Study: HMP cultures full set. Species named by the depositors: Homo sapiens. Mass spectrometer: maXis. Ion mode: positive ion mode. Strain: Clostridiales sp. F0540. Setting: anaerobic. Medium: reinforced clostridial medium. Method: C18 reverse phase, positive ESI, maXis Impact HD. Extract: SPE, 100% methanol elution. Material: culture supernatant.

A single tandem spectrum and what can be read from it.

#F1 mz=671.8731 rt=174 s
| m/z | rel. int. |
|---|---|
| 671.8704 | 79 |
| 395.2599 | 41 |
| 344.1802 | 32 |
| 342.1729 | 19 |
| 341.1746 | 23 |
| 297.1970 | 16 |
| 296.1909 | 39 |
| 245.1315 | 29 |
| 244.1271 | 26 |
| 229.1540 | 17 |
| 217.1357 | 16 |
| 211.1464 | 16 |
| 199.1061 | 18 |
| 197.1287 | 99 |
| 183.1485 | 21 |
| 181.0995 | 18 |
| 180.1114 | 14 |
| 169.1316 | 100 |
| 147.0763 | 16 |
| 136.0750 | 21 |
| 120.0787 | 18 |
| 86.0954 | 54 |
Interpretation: Small ions: 86.0954 C5H12N+. No formula scored well. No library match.
